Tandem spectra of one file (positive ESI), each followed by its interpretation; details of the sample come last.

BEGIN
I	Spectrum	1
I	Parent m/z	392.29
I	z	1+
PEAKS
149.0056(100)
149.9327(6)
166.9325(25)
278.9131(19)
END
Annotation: Likely siloxane background ion. This scan alone may not settle the call. Retention 277 s.

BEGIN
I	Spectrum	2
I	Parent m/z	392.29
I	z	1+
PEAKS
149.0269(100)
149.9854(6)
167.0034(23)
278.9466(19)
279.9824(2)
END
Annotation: Likely siloxane background ion. This scan alone may not settle the call. Retention 268 s.

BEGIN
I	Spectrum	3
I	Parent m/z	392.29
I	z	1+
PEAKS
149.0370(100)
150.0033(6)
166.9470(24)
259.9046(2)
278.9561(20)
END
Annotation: Likely siloxane background ion. This scan alone may not settle the call. Retention 273 s.

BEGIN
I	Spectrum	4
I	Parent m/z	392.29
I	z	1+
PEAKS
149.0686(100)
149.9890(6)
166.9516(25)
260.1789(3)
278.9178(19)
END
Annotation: Likely siloxane background ion. This scan alone may not settle the call. Retention 275 s.

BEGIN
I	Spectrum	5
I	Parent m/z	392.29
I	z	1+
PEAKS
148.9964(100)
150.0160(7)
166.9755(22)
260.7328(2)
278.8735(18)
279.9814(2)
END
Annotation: Likely siloxane background ion. This scan alone may not settle the call. Retention 281 s.

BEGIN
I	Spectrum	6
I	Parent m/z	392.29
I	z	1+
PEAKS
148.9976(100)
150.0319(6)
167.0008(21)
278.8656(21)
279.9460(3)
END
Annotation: Likely siloxane background ion. This scan alone may not settle the call. Retention 263 s.

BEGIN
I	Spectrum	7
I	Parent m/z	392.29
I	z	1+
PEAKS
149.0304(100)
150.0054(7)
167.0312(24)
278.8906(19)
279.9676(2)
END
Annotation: Likely siloxane background ion. This scan alone may not settle the call. Retention 258 s.

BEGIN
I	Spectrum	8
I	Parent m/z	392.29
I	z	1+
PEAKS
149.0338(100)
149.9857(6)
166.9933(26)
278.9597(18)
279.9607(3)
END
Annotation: Likely siloxane background ion. This scan alone may not settle the call. Retention 278 s.

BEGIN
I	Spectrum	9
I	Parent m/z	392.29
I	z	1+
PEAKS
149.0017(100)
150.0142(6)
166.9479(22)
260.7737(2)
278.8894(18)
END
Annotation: Likely siloxane background ion. This scan alone may not settle the call. Retention 267 s.

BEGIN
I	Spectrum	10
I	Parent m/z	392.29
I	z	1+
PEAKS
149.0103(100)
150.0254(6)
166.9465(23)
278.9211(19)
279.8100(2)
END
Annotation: Likely siloxane background ion. This scan alone may not settle the call. Retention 282 s.

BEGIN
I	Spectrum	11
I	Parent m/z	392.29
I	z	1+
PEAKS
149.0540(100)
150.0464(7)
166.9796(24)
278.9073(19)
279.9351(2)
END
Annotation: Likely siloxane background ion. This scan alone may not settle the call. Retention 286 s.

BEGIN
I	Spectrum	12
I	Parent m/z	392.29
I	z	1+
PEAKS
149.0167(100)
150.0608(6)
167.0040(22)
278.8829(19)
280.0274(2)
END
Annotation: Likely siloxane background ion. This scan alone may not settle the call. Retention 264 s.

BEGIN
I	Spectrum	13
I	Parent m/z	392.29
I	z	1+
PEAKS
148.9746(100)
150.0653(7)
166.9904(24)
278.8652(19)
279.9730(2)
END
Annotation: Likely siloxane background ion. This scan alone may not settle the call. Retention 266 s.

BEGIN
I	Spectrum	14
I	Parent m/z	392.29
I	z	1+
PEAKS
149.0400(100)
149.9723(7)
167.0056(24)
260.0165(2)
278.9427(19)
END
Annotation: Likely siloxane background ion. This scan alone may not settle the call. Retention 279 s.

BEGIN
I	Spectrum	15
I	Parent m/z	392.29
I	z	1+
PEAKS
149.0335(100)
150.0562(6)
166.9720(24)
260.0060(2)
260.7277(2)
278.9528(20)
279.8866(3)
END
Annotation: Likely siloxane background ion. This scan alone may not settle the call. Retention 280 s.

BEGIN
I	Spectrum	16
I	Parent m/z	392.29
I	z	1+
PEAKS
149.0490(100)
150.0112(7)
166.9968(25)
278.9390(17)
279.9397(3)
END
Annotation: Likely siloxane background ion. Retention 283 s.

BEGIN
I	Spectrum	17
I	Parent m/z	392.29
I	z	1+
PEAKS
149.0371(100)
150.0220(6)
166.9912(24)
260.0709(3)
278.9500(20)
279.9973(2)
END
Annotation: Likely siloxane background ion. Retention 272 s.

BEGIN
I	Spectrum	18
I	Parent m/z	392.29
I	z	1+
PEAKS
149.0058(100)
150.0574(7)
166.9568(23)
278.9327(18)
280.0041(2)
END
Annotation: Likely siloxane background ion. This scan alone may not settle the call. Retention 259 s.

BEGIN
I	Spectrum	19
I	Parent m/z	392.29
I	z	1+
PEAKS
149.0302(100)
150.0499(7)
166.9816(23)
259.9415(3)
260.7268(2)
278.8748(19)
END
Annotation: Likely siloxane background ion. This scan alone may not settle the call. Retention 270 s.

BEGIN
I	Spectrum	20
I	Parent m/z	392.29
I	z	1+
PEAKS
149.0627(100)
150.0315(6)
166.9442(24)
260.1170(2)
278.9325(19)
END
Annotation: Likely siloxane background ion. This scan alone may not settle the call. Retention 274 s.

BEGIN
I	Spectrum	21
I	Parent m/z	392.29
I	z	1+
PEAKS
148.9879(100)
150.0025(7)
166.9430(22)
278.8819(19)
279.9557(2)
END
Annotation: Likely siloxane background ion. This scan alone may not settle the call. Retention 261 s.

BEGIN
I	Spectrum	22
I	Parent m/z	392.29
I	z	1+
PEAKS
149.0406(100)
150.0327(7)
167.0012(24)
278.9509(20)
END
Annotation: Likely siloxane background ion. This scan alone may not settle the call. Retention 257 s.

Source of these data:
Species: Thalassiosira pseudonana
MS platform: Thermo Scientific LTQ FT Ultra
Sample: method: reverse phase LC, LTQ FT Ultra, ESI positive; extract: 90:10 water:acetonitrile
Title: MetaboLights MTBLS144 - GNPS Dissolved organic matter produced by Thalassiosira pseudonana
Tags: Thalassiosira pseudonana
